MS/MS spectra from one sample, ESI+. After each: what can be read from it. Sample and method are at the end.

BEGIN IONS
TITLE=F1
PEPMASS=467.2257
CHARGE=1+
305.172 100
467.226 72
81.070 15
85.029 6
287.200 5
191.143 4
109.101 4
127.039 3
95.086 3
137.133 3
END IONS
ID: Likely formula C22H36O9 ([M+Na]+, ion C22H36NaO9+). (p = 0.83). tR 549 s.
Peak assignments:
- 81.070: C6H9+
- 85.029: C4H5O2+
- 191.143: C13H19O+
- 287.200: C19H27O2+ loss of C3H9NaO7
- 305.172: C16H26NaO4+ loss of C6H10O5
- 467.226: C22H36NaO9+ precursor

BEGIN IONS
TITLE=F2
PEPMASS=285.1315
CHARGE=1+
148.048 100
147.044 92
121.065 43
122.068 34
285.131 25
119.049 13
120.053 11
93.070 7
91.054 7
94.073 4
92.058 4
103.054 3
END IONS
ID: By mass alone: 121.065 C8H9O+, 93.070 C7H9+, 91.054 C7H7+. tR 558 s.

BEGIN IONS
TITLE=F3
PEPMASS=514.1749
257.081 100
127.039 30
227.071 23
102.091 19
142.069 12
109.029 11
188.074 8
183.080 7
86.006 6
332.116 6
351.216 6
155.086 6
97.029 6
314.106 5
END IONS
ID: By mass alone: 155.086 C12H11+, 127.039 C6H7O3+, 109.029 C6H5O2+, 102.091 C5H12NO+, 97.029 C5H5O2+. Candidate ion formulas, none certain: C23H32NO10S+ 0.34. tR 566 s.

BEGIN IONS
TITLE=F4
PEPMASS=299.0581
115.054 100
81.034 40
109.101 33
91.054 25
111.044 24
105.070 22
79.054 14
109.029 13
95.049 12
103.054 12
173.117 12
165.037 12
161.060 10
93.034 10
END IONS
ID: Candidate ion formulas, none certain: C13H15O6S+ 0.77. If right, neutral C13H14O6S, [M+H]+. If C13H15O6S+: assigned ions: 165.037 C9H9OS+, 161.060 C10H9O2+, 115.054 C9H7+, 111.044 C6H7O2+, 109.029 C6H5O2+, 105.070 C8H9+, 103.054 C8H7+, 95.049 C6H7O+, 93.034 C6H5O+, 91.054 C7H7+, 81.034 C5H5O+, 79.054 C6H7+. tR 576 s.

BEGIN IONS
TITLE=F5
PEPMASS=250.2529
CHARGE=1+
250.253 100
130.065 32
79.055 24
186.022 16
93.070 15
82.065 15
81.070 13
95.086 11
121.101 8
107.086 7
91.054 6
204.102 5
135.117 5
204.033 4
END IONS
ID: Best ion formula, uncertain: C17H32N+. (p = 0.70). tR 588 s.
Peak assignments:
- 79.055: C6H7+ loss of C11H25N
- 81.070: C6H9+ loss of C11H23N
- 82.065: C5H8N+ loss of C12H24
- 91.054: C7H7+ loss of C10H25N
- 93.070: C7H9+ loss of C10H23N
- 95.086: C7H11+ loss of C10H21N
- 107.086: C8H11+ loss of C9H21N
- 121.101: C9H13+ loss of C8H19N
- 135.117: C10H15+ loss of C7H17N
- 250.253: C17H32N+ precursor

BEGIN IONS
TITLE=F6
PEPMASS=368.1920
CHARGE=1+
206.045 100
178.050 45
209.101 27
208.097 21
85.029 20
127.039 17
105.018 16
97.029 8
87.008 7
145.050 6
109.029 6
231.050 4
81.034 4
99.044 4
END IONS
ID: Best ion formula, uncertain: C15H30NO9+. Another ion of the same compound would help confirm this. tR 591 s.

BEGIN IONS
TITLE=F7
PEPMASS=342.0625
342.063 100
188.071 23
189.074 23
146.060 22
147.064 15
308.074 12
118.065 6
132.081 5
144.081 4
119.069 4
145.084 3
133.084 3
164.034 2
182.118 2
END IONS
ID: Mass differences fit H2S to 308.074. By mass alone: 144.081 C10H10N+, 132.081 C9H10N+, 118.065 C8H8N+. tR 602 s.

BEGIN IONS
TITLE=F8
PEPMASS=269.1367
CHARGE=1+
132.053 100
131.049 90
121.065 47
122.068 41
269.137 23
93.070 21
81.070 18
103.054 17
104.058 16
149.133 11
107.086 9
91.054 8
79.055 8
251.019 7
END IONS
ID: Best ion formula, uncertain: C12H22NaO5+. Another ion of the same compound would help confirm this. (p = 0.65). tR 603 s.
Peak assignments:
- 79.055: C6H7+ loss of C6H15NaO5
- 81.070: C6H9+ loss of C6H13NaO5
- 91.054: C7H7+ loss of C5H15NaO5
- 93.070: C7H9+ loss of C5H13NaO5
- 103.054: C8H7+ loss of C4H15NaO5
- 107.086: C8H11+ loss of C4H11NaO5
- 121.065: C8H9O+ loss of C4H13NaO4
- 131.049: C9H7O+ loss of C3H15NaO4
- 149.133: C11H17+ loss of CH5NaO5
- 269.137: C12H22NaO5+ precursor

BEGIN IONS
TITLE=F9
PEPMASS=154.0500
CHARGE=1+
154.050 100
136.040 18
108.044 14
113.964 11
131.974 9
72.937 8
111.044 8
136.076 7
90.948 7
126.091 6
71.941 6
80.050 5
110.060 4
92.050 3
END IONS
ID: Likely formula C7H7NO3 ([M+H]+, ion C7H8NO3+). tR 607 s.

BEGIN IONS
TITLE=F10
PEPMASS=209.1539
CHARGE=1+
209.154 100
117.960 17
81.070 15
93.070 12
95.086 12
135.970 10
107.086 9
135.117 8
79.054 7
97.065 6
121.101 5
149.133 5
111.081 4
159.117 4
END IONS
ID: Composition C13H21O2+; not identified further. This scan alone may not settle the call. (p = 0.98). tR 701 s.
Peak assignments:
- 79.054: C6H7+ loss of C7H14O2
- 81.070: C6H9+ loss of C7H12O2
- 93.070: C7H9+ loss of C6H12O2
- 95.086: C7H11+ loss of C6H10O2
- 97.065: C6H9O+ loss of C7H12O
- 107.086: C8H11+ loss of C5H10O2
- 111.081: C7H11O+ loss of C6H10O
- 121.101: C9H13+ loss of C4H8O2
- 135.117: C10H15+ loss of C3H6O2
- 149.133: C11H17+ loss of C2H4O2
- 159.117: C12H15+ loss of CH6O2
- 209.154: C13H21O2+ precursor

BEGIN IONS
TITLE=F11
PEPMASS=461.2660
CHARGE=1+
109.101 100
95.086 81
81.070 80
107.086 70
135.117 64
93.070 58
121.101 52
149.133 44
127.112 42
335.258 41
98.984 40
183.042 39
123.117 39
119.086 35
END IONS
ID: [M+H]+ of C23H41O7P; a weak lead is CCC=CCC=CCC=CCCCCCCCC(=O)OCC(O)COP(=O)(O)OCC or something close to it. This scan alone may not settle the call. (p = 0.52). tR 799 s.
Possible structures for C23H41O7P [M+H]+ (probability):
- CCC=CCC=CCC=CCCCCCCCC(=O)OCC(O)COP(=O)(O)OCC, p=0.39
- CCC=CCC=CCC=CCCCCCCCC(=O)OC(CO)COP(=O)(O)OCC (in silico), p=0.03
- other, p=0.58
Peak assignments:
- 81.070: C6H9+
- 93.070: C7H9+
- 95.086: C7H11+
- 98.984: H4O4P+
- 107.086: C8H11+
- 109.101: C8H13+
- 119.086: C9H11+
- 121.101: C9H13+
- 123.117: C9H15+
- 127.112: C8H15O+
- 135.117: C10H15+
- 149.133: C11H17+
- 183.042: C5H12O5P+
- 335.258: C21H35O3+ loss of C2H7O4P

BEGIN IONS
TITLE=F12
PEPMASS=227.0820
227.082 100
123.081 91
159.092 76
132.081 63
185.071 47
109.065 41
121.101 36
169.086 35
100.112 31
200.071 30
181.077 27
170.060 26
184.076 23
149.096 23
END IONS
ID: Composition C13H11N2O2+; not identified further. tR 849 s.

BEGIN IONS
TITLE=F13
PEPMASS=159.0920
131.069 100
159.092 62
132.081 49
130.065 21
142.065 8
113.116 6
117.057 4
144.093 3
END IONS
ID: Likely formula C10H10N2 ([M+H]+, ion C10H11N2+). tR 859 s.

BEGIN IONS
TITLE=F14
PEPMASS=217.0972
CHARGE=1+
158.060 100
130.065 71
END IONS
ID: Likely formula C12H12N2O2 ([M+H]+, ion C12H13N2O2+). (p = 0.89). tR 861 s.
Peak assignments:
- 130.065: C9H8N+ loss of C3H5NO2
- 158.060: C10H8NO+ loss of C2H5NO

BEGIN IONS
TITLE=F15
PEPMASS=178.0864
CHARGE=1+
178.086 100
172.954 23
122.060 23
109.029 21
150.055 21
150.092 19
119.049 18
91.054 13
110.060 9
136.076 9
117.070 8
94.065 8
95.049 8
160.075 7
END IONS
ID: Composition C10H12NO2+; not identified further. (p = 1.00). tR 952 s.
Possible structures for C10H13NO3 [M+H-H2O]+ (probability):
- N-Acetyldopamine, CC(=O)NCCc1ccc(O)c(O)c1, p=0.29
- other, p=0.71
Peak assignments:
- 91.054: C7H7+ loss of C3H5NO2
- 94.065: C6H8N+ loss of C4H4O2
- 95.049: C6H7O+ loss of C4H5NO
- 109.029: C6H5O2+ loss of C4H7N
- 110.060: C6H8NO+ loss of C4H4O
- 117.070: C9H9+ loss of CH3NO2
- 119.049: C8H7O+ loss of C2H5NO
- 122.060: C7H8NO+ loss of C3H4O
- 136.076: C8H10NO+ loss of C2H2O
- 150.055: C8H8NO2+ loss of C2H4
- 150.092: C9H12NO+ loss of CO
- 160.075: C10H10NO+ loss of H2O
- 178.086: C10H12NO2+ precursor

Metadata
Organism: Solanum lycopersicum
Instrument: Q Exactive
Sample metadata: material: Endocarp; method: Scherzo column, positive ESI, Q Exactive; extract: methanol-water (1:1)
Data set: Tomato Endophyte Positive Mode
Keywords: Tomato, Endophyte
Accession: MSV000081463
